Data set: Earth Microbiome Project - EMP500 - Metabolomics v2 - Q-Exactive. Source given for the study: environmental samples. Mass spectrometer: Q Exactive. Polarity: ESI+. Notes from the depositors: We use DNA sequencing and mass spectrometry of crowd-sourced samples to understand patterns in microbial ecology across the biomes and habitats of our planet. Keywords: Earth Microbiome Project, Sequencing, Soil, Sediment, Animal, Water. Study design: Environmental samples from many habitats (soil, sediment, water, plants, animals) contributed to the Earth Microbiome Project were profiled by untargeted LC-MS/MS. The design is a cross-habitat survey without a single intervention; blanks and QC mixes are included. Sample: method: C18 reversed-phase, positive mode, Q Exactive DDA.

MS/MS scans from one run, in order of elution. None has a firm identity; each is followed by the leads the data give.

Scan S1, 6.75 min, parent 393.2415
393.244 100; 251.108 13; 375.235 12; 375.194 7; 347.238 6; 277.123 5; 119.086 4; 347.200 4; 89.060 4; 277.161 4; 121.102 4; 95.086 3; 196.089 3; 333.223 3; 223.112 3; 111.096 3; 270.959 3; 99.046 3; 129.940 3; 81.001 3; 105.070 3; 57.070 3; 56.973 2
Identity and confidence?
Losses from the precursor: C2H6O to 347.200. By mass alone: 119.086 C9H11+, 105.070 C8H9+, 95.086 C7H11+, 89.060 C4H9O2+, 57.070 C4H9+. Commonly read as 89.060 (polyethylene glycol unit), though other structures fit. No formula scored well. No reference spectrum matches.

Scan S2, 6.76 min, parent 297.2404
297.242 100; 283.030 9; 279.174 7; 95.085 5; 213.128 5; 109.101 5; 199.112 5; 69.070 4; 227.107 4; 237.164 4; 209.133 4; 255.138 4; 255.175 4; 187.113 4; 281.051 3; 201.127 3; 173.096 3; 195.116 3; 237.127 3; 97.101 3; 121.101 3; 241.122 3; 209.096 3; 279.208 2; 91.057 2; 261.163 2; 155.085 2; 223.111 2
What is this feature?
By mass alone: 97.101 C7H13+, 95.085 C7H11+, 69.070 C5H9+. No formula scored well. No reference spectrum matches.

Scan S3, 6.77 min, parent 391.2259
391.225 100 "C26H31O3+ (precursor)"; 373.216 14 "C26H29O2+ (loss of H2O)"; 345.222 11 "C25H29O+ (loss of CH2O2)"; 331.206 8 "C24H27O+ (loss of C2H4O2)"; 95.086 4 "C7H11+"; 149.023 4 "C8H5O3+"; 185.057 3; 119.086 3 "C9H11+"; 124.911 3; 247.826 3; 159.117 2 "C12H15+"; 183.223 2; 81.070 2 "C6H9+"
Annotation?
Ion formula probably C26H31O3+. This scan alone may not settle the call.

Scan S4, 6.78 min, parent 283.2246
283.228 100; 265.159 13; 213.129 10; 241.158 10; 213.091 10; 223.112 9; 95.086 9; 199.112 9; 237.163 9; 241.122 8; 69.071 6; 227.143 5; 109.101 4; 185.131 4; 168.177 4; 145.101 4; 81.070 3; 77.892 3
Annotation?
By mass alone: 81.070 C6H9+. No formula scored well. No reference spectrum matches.

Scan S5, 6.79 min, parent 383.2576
383.256 100 "C25H35O3+ (precursor)"; 365.249 18; 337.254 8 "C24H33O+ (loss of CH2O2)"; 323.200 6 "C22H27O2+ (loss of C3H8O)"; 95.086 6 "C7H11+"; 337.216 6 "C23H29O2+ (loss of C2H6O)"; 259.131 5; 133.101 4 "C10H13+"; 327.143 4; 145.101 4 "C11H13+"; 347.237 4 "C25H31O+ (loss of 2 H2O)"; 187.149 4; 323.165 3; 173.133 3 "C13H17+"; 227.144 3 "C16H19O+"; 281.189 3 "C20H25O+"; 147.117 3 "C11H15+"; 121.102 3 "C9H13+"; 159.117 3 "C12H15+"; 323.235 3; 319.239 2; 199.112 2 "C14H15O+"; 105.070 2 "C8H9+"; 83.086 2 "C6H11+"; 109.101 2 "C8H13+"; 66.971 2; 55.055 2 "C4H7+"; 71.974 2
What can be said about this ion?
Composition C25H35O3+; not identified further.
Structure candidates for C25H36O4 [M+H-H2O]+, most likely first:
Ophiobolin A, CC(C)=CC1CC(C)C2(CCC3(C)CC4C(C(=O)CC4(C)O)C(C=O)=CCC32)O1 (16%)
other (84%)

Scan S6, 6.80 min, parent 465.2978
465.300 100 "C30H41O4+ (precursor)"; 133.101 83 "C10H13+"; 119.086 16 "C9H11+"; 447.293 5; 159.117 4 "C12H15+"; 95.086 3 "C7H11+"; 157.102 3; 223.888 3; 126.926 3; 402.334 3; 313.217 3; 91.922 3
Identity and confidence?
Ion formula probably C30H41O4+. This scan alone may not settle the call.

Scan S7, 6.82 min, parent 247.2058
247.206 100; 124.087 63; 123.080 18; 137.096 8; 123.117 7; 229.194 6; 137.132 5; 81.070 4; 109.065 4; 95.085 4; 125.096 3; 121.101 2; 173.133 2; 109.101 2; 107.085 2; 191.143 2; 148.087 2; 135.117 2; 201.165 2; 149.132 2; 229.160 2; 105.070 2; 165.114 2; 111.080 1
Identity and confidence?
Composition C17H27O+; not identified further.

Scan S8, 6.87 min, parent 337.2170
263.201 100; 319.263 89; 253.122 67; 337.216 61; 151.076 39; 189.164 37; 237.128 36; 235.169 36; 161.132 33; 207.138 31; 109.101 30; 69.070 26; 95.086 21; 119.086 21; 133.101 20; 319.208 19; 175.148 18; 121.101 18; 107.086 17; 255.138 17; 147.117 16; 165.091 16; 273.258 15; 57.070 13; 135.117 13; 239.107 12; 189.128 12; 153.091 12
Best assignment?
By mass alone: 165.091 C10H13O2+, 161.132 C12H17+, 151.076 C9H11O2+, 147.117 C11H15+, 135.117 C10H15+, 133.101 C10H13+, 121.101 C9H13+, 119.086 C9H11+, 109.101 C8H13+, 107.086 C8H11+, 95.086 C7H11+, 69.070 C5H9+, 57.070 C4H9+. No formula scored well. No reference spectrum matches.

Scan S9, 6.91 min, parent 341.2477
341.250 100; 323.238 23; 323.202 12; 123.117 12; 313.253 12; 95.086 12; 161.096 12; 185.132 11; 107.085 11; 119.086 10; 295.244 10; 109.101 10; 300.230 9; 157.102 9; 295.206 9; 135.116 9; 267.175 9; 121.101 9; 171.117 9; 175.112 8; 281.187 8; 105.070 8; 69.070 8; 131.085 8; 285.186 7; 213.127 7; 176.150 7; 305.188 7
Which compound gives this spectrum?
Losses from the precursor: H2O to 323.238, CO to 313.253, C2H6O to 295.206, C4H8 to 285.186. By mass alone: 171.117 C13H15+, 157.102 C12H13+, 131.085 C10H11+, 123.117 C9H15+, 121.101 C9H13+, 119.086 C9H11+, 109.101 C8H13+, 107.085 C8H11+, 105.070 C8H9+, 95.086 C7H11+, 69.070 C5H9+. No formula scored well. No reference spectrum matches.

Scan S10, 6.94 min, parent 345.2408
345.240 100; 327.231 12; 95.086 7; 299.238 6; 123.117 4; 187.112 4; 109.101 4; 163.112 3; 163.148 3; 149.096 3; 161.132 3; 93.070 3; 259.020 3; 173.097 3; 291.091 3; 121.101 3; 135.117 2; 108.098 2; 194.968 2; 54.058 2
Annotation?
Losses from the precursor: H2O to 327.231. By mass alone: 163.148 C12H19+, 163.112 C11H15O+, 161.132 C12H17+, 149.096 C10H13O+, 135.117 C10H15+, 123.117 C9H15+, 121.101 C9H13+, 109.101 C8H13+, 95.086 C7H11+, 93.070 C7H9+. No formula scored well. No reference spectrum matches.

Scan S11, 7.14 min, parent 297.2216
187.148 100 "C14H19+"; 297.222 56 "C21H29O+ (precursor)"; 227.143 26 "C16H19O+ (loss of C5H10)"; 213.128 23 "C15H17O+ (loss of C6H12)"; 279.207 22; 209.133 22 "C16H17+ (loss of C5H12O)"; 197.132 21 "C15H17+"; 145.101 20 "C11H13+"; 199.148 20 "C15H19+ (loss of C6H10O)"; 279.174 20; 173.096 20 "C12H13O+"; 237.164 19 "C18H21+ (loss of C3H8O)"; 255.174 17 "C18H23O+ (loss of C3H6)"; 251.179 13 "C19H23+ (loss of C2H6O)"; 171.117 13 "C13H15+"; 215.144 12 "C15H19O+ (loss of C6H10)"; 185.133 12 "C14H17+"; 95.086 11 "C7H11+"; 195.118 10 "C15H15+"; 157.101 10 "C12H13+"; 241.158 10 "C17H21O+ (loss of C4H8)"; 181.101 9 "C14H13+"; 269.226 9 "C20H29+ (loss of CO)"; 199.111 8 "C14H15O+ (loss of C7H14)"; 69.070 8 "C5H9+"; 143.086 8 "C11H11+"; 109.101 7 "C8H13+"; 255.138 7
Which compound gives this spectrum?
Ion formula probably C21H29O+.
Structure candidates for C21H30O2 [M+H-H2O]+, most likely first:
Cc1c(C(C)C)ccc2c1CCC1C(C)(C(=O)O)CCCC21C (4%)
Cc1cc2c(cc1C(C)C)CCC1C(C)(C(=O)O)CCCC21C (4%)
Methyl dehydroabietate, COC(=O)C1(C)CCCC2(C)c3ccc(C(C)C)cc3CCC12 (3%)
other (89%)

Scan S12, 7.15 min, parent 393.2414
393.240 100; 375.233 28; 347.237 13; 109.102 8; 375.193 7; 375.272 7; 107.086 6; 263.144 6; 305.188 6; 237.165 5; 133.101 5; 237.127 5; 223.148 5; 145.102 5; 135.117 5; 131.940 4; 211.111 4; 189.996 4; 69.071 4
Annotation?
Losses from the precursor: CH2O2 to 347.237. Candidate ion formulas, none certain: C26H33O3+, score 0.85; C18H37N2O5S+, score 0.13. Under C26H33O3+: fragments: 375.233 C26H31O2+, 347.237 C25H31O+, 237.165 C18H21+, 237.127 C17H17O+, 223.148 C17H19+, 211.111 C15H15O+, 135.117 C10H15+, 133.101 C10H13+, 109.102 C8H13+, 107.086 C8H11+, 69.071 C5H9+. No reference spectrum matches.

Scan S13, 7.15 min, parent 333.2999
89.060 100; 57.070 99 "C4H9+"; 71.086 86 "C5H11+"; 85.101 58 "C6H13+"; 151.097 38 "C6H15O4+"; 133.086 18; 109.101 18 "C8H13+"; 95.086 18 "C7H11+"; 177.163 17 "C13H21+"; 147.117 11 "C11H15+"; 119.086 10 "C9H11+"; 272.158 10; 315.267 10; 104.968 10; 315.176 9; 91.054 9 "C7H7+"; 291.137 8; 163.147 8 "C12H19+"; 93.070 8 "C7H9+"; 163.112 8; 137.132 8 "C10H17+"; 157.101 8; 150.108 8; 81.070 8 "C6H9+"; 159.875 8; 69.070 7 "C5H9+"; 67.055 7 "C5H7+"; 54.069 6
What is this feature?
Tentatively 2-[2-(2-tridecoxyethoxy)ethoxy]ethanol, CCCCCCCCCCCCCOCCOCCOCCO or a related isomer (C19H40O4, [M+H]+).
Structure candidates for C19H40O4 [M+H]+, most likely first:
2-[2-(2-tridecoxyethoxy)ethoxy]ethanol, CCCCCCCCCCCCCOCCOCCOCCO (37%)
other (63%)

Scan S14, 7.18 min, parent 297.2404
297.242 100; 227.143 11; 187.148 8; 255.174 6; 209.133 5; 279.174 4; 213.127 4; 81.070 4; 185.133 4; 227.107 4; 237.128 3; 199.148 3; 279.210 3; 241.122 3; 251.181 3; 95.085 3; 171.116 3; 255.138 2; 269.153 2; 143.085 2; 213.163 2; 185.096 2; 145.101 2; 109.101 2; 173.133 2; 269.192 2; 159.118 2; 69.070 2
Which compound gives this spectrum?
By mass alone: 95.085 C7H11+, 81.070 C6H9+, 69.070 C5H9+. No formula scored well. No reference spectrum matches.

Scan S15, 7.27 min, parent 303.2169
89.023 100 "C3H5O3+"; 145.086 23 "C7H13O3+"; 71.013 15 "C3H3O2+"; 57.070 10 "C4H9+"; 109.101 6 "C8H13+"; 123.117 6 "C9H15+"; 285.257 5; 95.086 5 "C7H11+"; 257.228 5; 147.117 4; 135.117 3; 177.200 3; 149.133 3; 191.049 3; 285.223 3; 129.892 3; 81.070 3; 263.207 3; 121.101 2; 248.732 2
What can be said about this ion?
Tentatively dibutyl 2-butoxybutanedioate, CCCCOC(=O)CC(OCCCC)C(=O)OCCCC (C16H30O5, [M+H]+).
Structure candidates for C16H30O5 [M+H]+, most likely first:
dibutyl 2-butoxybutanedioate, CCCCOC(=O)CC(OCCCC)C(=O)OCCCC (57%)
bis(2-methylpropyl) 2-(2-methylpropoxy)butanedioate, CC(C)COC(=O)CC(OCC(C)C)C(=O)OCC(C)C (9%)
other (34%)

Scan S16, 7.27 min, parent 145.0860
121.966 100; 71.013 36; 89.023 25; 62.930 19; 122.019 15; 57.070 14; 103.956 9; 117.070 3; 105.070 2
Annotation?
Ion C7H13O3+, likely [M+H]+ of C7H12O3; structure open. Some main peaks are unassigned, so the spectrum may be mixed.

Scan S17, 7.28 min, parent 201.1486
89.023 100 "C3H5O3+"; 71.013 57 "C3H3O2+"; 57.070 31 "C4H9+"; 159.117 10; 159.081 10; 145.101 6; 131.086 4 "C10H11+ (loss of CH10O3)"; 173.133 4; 53.003 3; 173.097 3; 201.148 2 "C11H21O3+ (precursor)"
What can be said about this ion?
Ion C11H21O3+, likely [M+H]+ of C11H20O3; structure open.
Structure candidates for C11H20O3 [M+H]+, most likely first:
octyl 3-oxopropanoate, CCCCCCCCOC(=O)CC=O (11%)
butyl 3-butoxyprop-2-enoate, CCCCOC=CC(=O)OCCCC (9%)
other (80%)

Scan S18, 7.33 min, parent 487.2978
375.172 100 "C21H28O4P+"; 319.109 49 "C17H20O4P+"; 263.047 40 "C13H12O4P+"; 57.070 31 "C4H9+"; 431.235 18 "C25H36O4P+ (loss of C4H8)"
What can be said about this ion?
Tentatively CC(C)(C)c1cc2c(c(C(C)(C)C)c1)OP(=O)(O)Oc1c(cc(C(C)(C)C)cc1C(C)(C)C)C2 (C29H43O4P, [M+H]+). Likely class: Organic phosphoric acids and derivatives.
Structure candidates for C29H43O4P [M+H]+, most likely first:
CC(C)(C)c1cc2c(c(C(C)(C)C)c1)OP(=O)(O)Oc1c(cc(C(C)(C)C)cc1C(C)(C)C)C2 (54%)
CC(C)(C)c1ccc2c(C(C)(C)C)c1Cc1c(C(C)(C)C)ccc(c1C(C)(C)C)OP(=O)(O)O2 (4%)
COP1(=O)Oc2c(cc(C(C)(C)C)cc2C(C)(C)C)-c2cc(C(C)(C)C)cc(C(C)(C)C)c2O1 (4%)
CC(C)(C)c1cc2c(c(C(C)(C)C)c1)Cc1c(cc(C(C)(C)C)cc1C(C)(C)C)OP(=O)(O)O2 (4%)
other (34%)

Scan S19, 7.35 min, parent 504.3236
375.172 100 "C21H28O4P+"; 319.110 44 "C17H20O4P+"; 431.234 43 "C25H36O4P+ (loss of C4H11N)"; 57.070 22 "C4H9+"; 263.048 22 "C13H12O4P+"; 487.298 12 "C29H44O4P+ (loss of NH3)"; 126.830 5; 319.325 5; 312.383 5; 267.109 5; 198.033 5
What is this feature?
Tentatively CC(C)(C)c1cc2c(c(C(C)(C)C)c1)OP(=O)(O)Oc1c(cc(C(C)(C)C)cc1C(C)(C)C)C2 (C29H43O4P, [M+NH4]+).
Structure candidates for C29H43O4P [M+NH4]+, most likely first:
CC(C)(C)c1cc2c(c(C(C)(C)C)c1)OP(=O)(O)Oc1c(cc(C(C)(C)C)cc1C(C)(C)C)C2 (62%)
other (38%)
